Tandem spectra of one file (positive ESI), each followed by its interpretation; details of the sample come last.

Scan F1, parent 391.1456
102.0547	95	C4H8NO2+
110.0718	50
126.0536	39
129.0639	275
130.0484	335	C5H8NO3+
131.1177	101	C6H15N2O+
133.0595	999	C4H9N2O3+
134.0613	87
136.0401	37
140.0331	39
147.0757	113	C5H11N2O3+
148.0591	130	C5H10NO4+
154.0495	147	C7H8NO3+
171.0795	76	C12H11O+
181.0600	46	C8H9N2O3+
182.0430	281	C8H8NO4+
195.0764	143	C9H11N2O3+
196.0642	42
198.0891	93
199.0715	115
209.0549	56	C9H9N2O4+
212.1049	49
213.0843	87
216.0978	111	C8H14N3O4+
226.0820	61	C9H12N3O4+
241.0822	429
242.0863	44
244.0932	210	C11H16O6+•
247.0735	42
258.1087	505	C12H18O6+•
259.0924	311	C10H15N2O6+
260.0945	45
264.0986	44
276.1205	52
310.0985	40
374.1184	69	C14H20N3O9+ loss of NH3
Interpretation: Tentatively Glu-Glu-Asn, NC(=O)CC(NC(=O)C(CCC(=O)O)NC(=O)C(N)CCC(=O)O)C(=O)O or a related isomer (C14H22N4O9, [M+H]+). Observed at 105 s.

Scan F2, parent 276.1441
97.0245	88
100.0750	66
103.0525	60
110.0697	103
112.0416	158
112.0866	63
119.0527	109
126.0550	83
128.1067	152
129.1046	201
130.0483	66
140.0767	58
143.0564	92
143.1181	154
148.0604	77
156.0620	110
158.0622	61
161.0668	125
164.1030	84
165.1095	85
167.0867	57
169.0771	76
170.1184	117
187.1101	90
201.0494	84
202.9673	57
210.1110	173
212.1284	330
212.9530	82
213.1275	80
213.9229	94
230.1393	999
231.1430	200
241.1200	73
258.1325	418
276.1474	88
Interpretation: Best ion formula, uncertain: C12H22NO6+. This scan alone may not settle the call. Observed at 105 s.

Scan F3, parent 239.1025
103.0534	27
110.0668	45
118.0637	80	C8H8N+
119.0487	193	C8H7O+
123.0431	283	C7H7O2+
128.0495	80	C9H6N+
129.1035	69
132.0445	35
136.0749	999	C8H10NO+
137.0602	28
137.0799	53
138.0526	49
146.0591	868	C9H8NO+ loss of C2H7NO3
147.0454	70
147.0620	113
151.0793	21
157.9720	30
158.0868	30
159.0903	20
165.0544	182	C9H9O3+ loss of C2H6N2O
166.0589	25
166.0992	22
169.9336	21
173.0701	30
175.1144	21
182.0832	38
185.0695	25
188.9200	31
192.1084	27
203.9401	49
211.1139	20
227.1122	21
Interpretation: Likely Gly-Tyr, NCC(=O)NC(Cc1ccc(O)cc1)C(=O)O or a close isomer (C11H14N2O4, [M+H]+). Likely class: Carboxylic acids and derivatives. Observed at 107 s.
Possible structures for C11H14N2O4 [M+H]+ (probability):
- 89% Gly-Tyr, NCC(=O)NC(Cc1ccc(O)cc1)C(=O)O
- 11% something else

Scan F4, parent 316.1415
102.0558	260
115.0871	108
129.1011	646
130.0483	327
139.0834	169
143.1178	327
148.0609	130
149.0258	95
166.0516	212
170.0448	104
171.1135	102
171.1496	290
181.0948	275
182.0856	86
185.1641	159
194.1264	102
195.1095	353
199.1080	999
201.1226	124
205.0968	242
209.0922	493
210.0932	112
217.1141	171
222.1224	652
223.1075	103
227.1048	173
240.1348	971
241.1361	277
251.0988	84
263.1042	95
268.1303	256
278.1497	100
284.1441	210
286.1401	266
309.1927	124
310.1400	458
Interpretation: Small ions: 148.0609 C6H6N5+, 143.1178 C7H15N2O+. Formula candidates: C13H23N3O4P+ (52% of fragment height). Observed at 108 s.

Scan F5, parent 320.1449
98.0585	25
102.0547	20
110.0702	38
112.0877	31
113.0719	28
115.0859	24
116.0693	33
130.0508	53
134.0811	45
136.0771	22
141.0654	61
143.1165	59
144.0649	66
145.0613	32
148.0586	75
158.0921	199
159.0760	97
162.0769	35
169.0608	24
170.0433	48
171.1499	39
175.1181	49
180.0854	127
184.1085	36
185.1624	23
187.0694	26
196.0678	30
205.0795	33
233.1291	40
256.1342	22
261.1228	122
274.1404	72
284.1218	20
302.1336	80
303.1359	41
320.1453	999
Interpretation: Losses from the precursor: H2O to 302.1336, 2 H2O to 284.1218, C6H10O5 to 158.0921. Small ions: 162.0769 C7H8N5+, 159.0760 C6H11N2O3+, 144.0649 C6H10NO3+, 141.0654 C6H9N2O2+, 134.0811 C5H12NO3+, 115.0859 C5H11N2O+, 110.0702 C5H8N3+, 102.0547 C4H8NO2+. Observed at 109 s.

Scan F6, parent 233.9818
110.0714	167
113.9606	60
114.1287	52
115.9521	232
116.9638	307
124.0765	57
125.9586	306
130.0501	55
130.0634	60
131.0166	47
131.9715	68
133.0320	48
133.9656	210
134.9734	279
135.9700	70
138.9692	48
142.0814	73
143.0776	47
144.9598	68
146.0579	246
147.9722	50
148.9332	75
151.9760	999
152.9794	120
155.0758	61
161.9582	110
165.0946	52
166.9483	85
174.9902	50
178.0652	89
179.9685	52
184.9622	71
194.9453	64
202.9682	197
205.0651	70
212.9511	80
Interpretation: Reads as inorganic or metal-containing ion. Observed at 110 s.

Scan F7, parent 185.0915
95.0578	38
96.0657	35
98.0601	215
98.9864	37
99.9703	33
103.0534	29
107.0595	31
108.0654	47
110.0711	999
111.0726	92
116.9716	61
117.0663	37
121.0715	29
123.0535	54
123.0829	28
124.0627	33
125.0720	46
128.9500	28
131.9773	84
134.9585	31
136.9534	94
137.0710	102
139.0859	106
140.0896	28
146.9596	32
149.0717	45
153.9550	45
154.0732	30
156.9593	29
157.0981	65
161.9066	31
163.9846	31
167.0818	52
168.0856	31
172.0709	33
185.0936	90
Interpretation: Ion formula C8H13N2O3+; adduct and structure open. This scan alone may not settle the call. Some main peaks are unassigned, so the spectrum may be mixed. Observed at 113 s.

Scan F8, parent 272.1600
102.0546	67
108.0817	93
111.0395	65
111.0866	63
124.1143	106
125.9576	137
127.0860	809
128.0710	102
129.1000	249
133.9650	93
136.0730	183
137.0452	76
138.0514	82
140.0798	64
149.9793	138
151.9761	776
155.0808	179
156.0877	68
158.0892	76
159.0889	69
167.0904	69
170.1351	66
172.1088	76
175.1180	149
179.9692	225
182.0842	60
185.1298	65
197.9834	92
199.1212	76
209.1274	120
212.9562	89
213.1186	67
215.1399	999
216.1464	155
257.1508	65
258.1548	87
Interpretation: Best ion formula, uncertain: C12H22N3O4+. This scan alone may not settle the call. Observed at 113 s.

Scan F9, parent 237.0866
95.0608	47	C5H7N2+
97.0544	31
107.0478	41	C7H7O+
108.0449	51
110.0705	106
117.9618	44
118.0649	44	C8H8N+
119.0569	34
128.0487	86	C9H6N+
129.1024	101
131.1031	38
132.0478	28
133.0130	30
136.0738	105
142.1059	33
145.0744	31
146.0592	999	C9H8NO+ loss of C2H5NO3
147.0675	81
151.9746	38
165.0062	33
165.0546	52	C9H9O3+ loss of C2H4N2O
166.9418	36
172.1023	28
174.0902	31
175.1193	28
178.0865	34
181.0187	36
183.1482	31
183.9123	45
190.0674	29
201.0483	34
201.9243	41
202.9661	111
207.0343	33
212.9527	31
217.1116	29
Interpretation: C11H13N2O4+; most likely C11H12N2O4 as [M+H]+. No structure assigned. This scan alone may not settle the call. Observed at 115 s.
Possible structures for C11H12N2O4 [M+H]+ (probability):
- 19% Formylkynurenine, NC(CC(=O)c1ccccc1NC=O)C(=O)O
- 5% 3-(3-hydroxy-2-oxo-2,3-dihydro-1H-indol-3-yl)-alanine, NC(CC1(O)C(=O)Nc2ccccc21)C(=O)O
- 76% something else

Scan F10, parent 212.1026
110.0701	65	C5H8N3+
125.0702	999	C6H9N2O+ loss of C3H5NO2
126.0743	93
138.1270	37
153.0634	178
154.0716	27
166.0958	51	C8H12N3O+ loss of CH2O2
183.1488	20
195.0759	524	C9H11N2O3+ loss of NH3
196.0771	81
202.9673	41
212.1017	26	precursor
Interpretation: C9H14N3O3+; most likely C9H13N3O3 as [M+H]+. No structure assigned. Likely class: Carboxylic acids and derivatives. This scan alone may not settle the call. Observed at 116 s.

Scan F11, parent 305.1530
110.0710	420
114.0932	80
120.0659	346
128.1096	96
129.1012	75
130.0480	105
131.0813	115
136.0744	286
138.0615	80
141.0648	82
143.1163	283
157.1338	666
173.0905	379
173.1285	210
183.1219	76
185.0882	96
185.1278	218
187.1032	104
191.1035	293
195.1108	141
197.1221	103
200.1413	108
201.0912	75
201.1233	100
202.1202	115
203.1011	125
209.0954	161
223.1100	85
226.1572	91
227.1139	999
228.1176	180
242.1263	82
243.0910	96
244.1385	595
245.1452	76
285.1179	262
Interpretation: Small ions: 173.0905 C7H13N2O3+, 141.0648 C6H9N2O2+, 131.0813 C5H11N2O2+, 110.0710 C5H8N3+. Observed at 117 s.

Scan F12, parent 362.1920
110.0715	176	C5H8N3+
110.0971	66
120.0614	126
127.0862	79	C6H11N2O+
129.0652	69	C5H9N2O2+
129.0968	102
133.0631	71
140.0730	72
141.1008	122	C7H13N2O+
142.1230	182	C8H16NO+
144.0511	66
148.0605	146	C5H10NO4+
152.0541	68	C4H10NO5+
156.0750	133	C6H10N3O2+
157.0682	87
169.0617	106	C10H7N3+•
171.1127	78	C8H15N2O2+
176.0813	58	C9H10N3O+
183.1122	146	C9H15N2O2+
185.0941	126	C11H11N3+•
187.1080	126
187.1424	999	C9H19N2O2+
188.1466	66
197.0477	59
203.1102	98
210.0810	76
212.1026	59	C9H14N3O3+
213.0846	74
215.1375	156	C10H19N2O3+
226.1207	96
229.1166	69	C10H17N2O4+
230.1134	193	C9H16N3O4+
231.0977	205
249.1093	390	C12H15N3O3+•
281.1429	58
332.1358	59
Interpretation: Best ion formula, uncertain: C15H28N3O7+. Observed at 118 s.

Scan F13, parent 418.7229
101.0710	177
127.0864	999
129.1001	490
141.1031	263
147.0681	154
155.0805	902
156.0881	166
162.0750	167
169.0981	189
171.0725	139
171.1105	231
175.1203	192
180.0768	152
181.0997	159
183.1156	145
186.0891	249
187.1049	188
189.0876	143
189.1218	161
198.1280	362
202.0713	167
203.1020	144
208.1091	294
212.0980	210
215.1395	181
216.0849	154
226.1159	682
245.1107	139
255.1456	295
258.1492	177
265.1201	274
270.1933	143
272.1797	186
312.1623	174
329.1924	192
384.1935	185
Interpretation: Small ions: 127.0864 C6H11N2O+, 101.0710 C4H9N2O+. Observed at 122 s.

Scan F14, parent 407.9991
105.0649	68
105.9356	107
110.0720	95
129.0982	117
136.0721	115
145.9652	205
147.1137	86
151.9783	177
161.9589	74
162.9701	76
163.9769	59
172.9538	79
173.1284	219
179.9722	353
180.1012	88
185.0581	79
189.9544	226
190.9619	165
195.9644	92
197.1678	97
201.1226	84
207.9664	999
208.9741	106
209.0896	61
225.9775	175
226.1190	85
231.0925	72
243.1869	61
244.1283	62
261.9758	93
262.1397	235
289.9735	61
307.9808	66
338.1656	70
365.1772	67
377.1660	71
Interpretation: Reads as inorganic or metal-containing ion. Observed at 125 s.

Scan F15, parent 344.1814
102.0542	260	C4H8NO2+
110.0694	30
116.0697	973	C5H10NO2+
117.0733	44
127.0855	73	C6H11N2O+
128.0881	21
155.0817	106	C7H11N2O2+
156.1017	88	C8H14NO2+
173.1287	35
181.0960	116	C9H13N2O2+
183.1122	39
187.1068	385	C8H15N2O3+
188.1103	22
194.0808	22
201.1231	999	C9H17N2O3+
202.1250	98
209.0910	84	C10H13N2O3+
226.1185	27
227.1023	851	C10H15N2O4+
228.1025	79
229.1192	205	C13H15N3O+•
230.1190	75
231.1194	25
244.1290	124
245.1140	28
Interpretation: Best ion formula, uncertain: C15H26N3O6+. Observed at 126 s.

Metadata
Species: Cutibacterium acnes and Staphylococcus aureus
Acquired on: maXis
Medium: BHI broth, anaerobic
Treatment: coculture
Time: day 7
Material: culture supernatant
Strain: KPA171202 and JE2
Extract: methanol-water (4:1)
Title: C.acnes and S.aureus BHI coculture
